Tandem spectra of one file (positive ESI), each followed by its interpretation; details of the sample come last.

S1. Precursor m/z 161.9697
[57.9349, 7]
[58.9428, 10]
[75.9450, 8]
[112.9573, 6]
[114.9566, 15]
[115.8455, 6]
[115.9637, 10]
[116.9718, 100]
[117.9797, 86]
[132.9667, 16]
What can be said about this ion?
Likely inorganic or metal-containing ion. Estimated probability 0.80. RT = 154 s

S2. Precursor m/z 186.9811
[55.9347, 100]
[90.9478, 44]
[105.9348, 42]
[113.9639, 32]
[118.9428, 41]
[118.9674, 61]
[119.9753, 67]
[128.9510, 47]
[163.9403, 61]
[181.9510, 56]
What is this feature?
Likely inorganic or metal-containing ion. Estimated probability 0.80. RT = 90 s

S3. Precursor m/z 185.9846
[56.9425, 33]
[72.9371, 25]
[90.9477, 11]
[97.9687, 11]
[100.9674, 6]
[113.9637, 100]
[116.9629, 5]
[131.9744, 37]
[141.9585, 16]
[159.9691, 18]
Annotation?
Likely inorganic or metal-containing ion. Estimated probability 0.80. RT = 189 s

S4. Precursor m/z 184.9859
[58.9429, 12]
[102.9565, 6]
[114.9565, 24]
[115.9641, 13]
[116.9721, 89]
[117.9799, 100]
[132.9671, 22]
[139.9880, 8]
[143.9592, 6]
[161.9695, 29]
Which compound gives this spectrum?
Likely inorganic or metal-containing ion. Estimated probability 0.80. RT = 131 s

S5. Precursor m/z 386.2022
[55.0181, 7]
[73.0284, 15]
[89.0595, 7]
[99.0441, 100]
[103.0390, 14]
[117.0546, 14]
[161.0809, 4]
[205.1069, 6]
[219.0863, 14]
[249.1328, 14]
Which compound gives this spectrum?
Ion C15H32NO10+, likely [M+NH4]+ of C15H28O10; structure open. Class: Carboxylic acids and derivatives. Estimated probability 0.90. RT = 232 s

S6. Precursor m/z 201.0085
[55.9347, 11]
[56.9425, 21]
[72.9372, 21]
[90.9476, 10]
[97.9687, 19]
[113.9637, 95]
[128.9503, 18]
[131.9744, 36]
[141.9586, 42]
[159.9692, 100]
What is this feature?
Likely inorganic or metal-containing ion. Estimated probability 0.80. RT = 158 s

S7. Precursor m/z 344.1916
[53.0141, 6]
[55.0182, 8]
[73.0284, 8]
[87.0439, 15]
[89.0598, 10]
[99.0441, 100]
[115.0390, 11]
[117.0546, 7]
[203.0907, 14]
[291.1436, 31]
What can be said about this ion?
Ranked ion formulas (unconfirmed): C13H30NO9+ (score 0.83, explains 73%). The first would be C13H26O9 as [M+NH4]+. RT = 210 s

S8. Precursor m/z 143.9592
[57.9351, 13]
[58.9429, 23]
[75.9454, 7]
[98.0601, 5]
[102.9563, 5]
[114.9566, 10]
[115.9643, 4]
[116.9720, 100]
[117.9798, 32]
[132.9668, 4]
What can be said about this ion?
Likely inorganic or metal-containing ion. Estimated probability 0.80. RT = 99 s

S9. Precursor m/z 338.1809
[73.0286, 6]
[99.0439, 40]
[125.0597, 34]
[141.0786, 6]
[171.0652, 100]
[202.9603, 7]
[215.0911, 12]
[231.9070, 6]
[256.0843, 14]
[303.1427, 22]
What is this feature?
Neutral losses: H2O + NH3 to 303.1427. RT = 247 s

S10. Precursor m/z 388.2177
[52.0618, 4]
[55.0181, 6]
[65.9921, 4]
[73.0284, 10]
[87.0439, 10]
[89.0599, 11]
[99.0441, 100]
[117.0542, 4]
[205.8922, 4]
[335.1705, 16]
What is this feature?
Ranked ion formulas (unconfirmed): C15H34NO10+ (score 0.63, explains 83%). The first would be C15H30O10 as [M+NH4]+. RT = 223 s

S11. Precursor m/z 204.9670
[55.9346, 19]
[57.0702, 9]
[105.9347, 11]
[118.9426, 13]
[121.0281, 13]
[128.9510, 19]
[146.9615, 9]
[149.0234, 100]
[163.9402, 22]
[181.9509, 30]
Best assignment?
Likely inorganic or metal-containing ion. Estimated probability 0.80. RT = 80 s

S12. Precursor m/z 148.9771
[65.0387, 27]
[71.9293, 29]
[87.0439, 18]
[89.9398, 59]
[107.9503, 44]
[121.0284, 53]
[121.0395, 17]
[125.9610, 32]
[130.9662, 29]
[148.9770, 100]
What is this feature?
Likely inorganic or metal-containing ion. Estimated probability 0.80. RT = 186 s

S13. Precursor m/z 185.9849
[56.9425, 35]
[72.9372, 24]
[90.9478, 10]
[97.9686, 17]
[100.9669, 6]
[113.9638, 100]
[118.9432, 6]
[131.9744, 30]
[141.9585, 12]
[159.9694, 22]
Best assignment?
Likely inorganic or metal-containing ion. Estimated probability 0.80. RT = 144 s

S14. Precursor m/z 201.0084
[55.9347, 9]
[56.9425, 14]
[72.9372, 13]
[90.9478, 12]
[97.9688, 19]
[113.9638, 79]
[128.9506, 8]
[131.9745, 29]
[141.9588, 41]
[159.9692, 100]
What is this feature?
Likely inorganic or metal-containing ion. Estimated probability 0.80. RT = 186 s

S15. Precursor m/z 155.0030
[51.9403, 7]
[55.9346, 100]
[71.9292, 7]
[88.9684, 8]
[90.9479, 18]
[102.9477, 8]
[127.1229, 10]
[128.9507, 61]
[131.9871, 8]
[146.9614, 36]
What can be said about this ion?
Likely inorganic or metal-containing ion. Estimated probability 0.80. RT = 153 s

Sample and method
Instrument: Q Exactive
This injection: run type: blank
Project: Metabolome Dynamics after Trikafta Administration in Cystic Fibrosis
